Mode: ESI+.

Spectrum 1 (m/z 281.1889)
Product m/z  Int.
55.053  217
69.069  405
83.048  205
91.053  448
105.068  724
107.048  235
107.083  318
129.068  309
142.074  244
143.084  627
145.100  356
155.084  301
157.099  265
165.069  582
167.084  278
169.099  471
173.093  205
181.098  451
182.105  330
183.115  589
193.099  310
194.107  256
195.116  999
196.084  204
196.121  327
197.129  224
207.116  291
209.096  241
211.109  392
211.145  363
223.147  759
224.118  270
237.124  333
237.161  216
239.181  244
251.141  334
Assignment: Precursor loses C2H2O to 239.181. Tentative composition C20H25O+. This scan alone may not settle the call. Some main peaks are unassigned, so the spectrum may be mixed. RT = 6.9 min

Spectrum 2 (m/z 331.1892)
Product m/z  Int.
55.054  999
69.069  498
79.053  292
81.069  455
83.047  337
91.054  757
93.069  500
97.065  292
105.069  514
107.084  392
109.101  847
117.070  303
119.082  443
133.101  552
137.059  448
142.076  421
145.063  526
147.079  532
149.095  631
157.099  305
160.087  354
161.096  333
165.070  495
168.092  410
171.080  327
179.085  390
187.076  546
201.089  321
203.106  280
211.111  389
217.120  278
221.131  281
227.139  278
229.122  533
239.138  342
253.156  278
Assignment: Likely formula C20H26O4 ([M+H]+, ion C20H27O4+). RT = 6.8 min

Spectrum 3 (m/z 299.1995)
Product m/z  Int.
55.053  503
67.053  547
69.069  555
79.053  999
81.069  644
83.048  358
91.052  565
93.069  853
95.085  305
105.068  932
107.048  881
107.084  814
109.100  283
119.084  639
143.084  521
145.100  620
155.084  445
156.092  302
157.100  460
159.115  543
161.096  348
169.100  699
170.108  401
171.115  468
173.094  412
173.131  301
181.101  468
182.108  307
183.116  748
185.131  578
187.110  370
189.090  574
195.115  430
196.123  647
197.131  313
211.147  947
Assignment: Peaks explained: 183.116 C14H15+, 169.100 C13H13+, 81.069 C6H9+, 69.069 C5H9+. Tentative composition C20H27O2+. RT = 6.9 min

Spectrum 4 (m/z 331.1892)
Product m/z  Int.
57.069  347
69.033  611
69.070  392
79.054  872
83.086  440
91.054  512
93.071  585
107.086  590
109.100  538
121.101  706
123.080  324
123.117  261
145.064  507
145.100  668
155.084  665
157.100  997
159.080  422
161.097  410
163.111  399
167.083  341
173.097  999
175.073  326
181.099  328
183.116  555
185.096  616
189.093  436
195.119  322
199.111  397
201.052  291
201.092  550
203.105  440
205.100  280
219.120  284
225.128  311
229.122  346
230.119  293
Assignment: Likely formula C20H26O4 ([M+H]+, ion C20H27O4+). RT = 6.8 min

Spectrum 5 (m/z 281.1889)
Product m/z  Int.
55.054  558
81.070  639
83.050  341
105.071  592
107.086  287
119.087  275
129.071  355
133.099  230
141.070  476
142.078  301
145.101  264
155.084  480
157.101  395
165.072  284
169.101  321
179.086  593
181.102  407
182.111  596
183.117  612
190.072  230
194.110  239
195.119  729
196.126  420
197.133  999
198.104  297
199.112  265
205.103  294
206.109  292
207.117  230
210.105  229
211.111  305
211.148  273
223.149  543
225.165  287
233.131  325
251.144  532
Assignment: Tentative composition C20H25O+. RT = 6.9 min

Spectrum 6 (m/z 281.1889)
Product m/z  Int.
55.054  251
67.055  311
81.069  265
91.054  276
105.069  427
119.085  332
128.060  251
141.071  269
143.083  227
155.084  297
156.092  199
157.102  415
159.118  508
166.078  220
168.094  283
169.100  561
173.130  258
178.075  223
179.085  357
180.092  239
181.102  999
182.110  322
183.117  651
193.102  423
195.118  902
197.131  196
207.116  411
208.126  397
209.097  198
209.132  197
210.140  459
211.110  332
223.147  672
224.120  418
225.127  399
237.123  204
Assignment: Precursor loses C4H8 to 225.127. Tentative composition C20H25O+. RT = 6.9 min

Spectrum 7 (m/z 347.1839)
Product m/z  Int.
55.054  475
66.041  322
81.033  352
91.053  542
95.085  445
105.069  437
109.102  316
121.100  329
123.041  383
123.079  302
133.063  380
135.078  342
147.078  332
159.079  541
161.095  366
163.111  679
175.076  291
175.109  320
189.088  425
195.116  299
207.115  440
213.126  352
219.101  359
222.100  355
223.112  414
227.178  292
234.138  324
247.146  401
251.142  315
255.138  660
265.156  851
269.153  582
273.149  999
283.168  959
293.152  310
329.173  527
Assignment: Precursor loses CH2O2 + H2O to 283.168. The ion is C20H27O5+. RT = 6.8 min

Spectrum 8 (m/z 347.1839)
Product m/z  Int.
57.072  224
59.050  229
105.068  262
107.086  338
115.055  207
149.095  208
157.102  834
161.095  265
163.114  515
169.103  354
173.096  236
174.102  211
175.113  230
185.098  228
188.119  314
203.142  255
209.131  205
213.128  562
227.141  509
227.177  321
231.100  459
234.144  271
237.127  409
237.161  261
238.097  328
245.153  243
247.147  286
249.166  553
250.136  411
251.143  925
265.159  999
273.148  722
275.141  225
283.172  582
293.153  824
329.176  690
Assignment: Precursor loses H2O to 329.176. Assigned ions: 293.153 C20H21O2+, 265.159 C19H21O+, 251.143 C18H19O+, 157.102 C12H13+. Likely formula C20H26O5 ([M+H]+, ion C20H27O5+). RT = 6.9 min.
Chance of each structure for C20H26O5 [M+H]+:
13% 19-Noraldosterone, O=CC12CC(O)C3C4CCC(=O)C=C4CCC3C1CCC2C(=O)CO
6% C=C(C)C1C(=O)CC(C)C2(O)C1C=C(CO)CC1(O)C(=O)C(C)=CC12
81% none of these

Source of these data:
Sample origin: Sandwithia guyanensis
MS platform: 6520 Quadrupole Time-of-Flight LC/MS
Preparation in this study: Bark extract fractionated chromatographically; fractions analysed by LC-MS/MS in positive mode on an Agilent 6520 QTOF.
Material: bark
Fraction: F13
Data set: Sandwithia guyanensis extract and fractions
MassIVE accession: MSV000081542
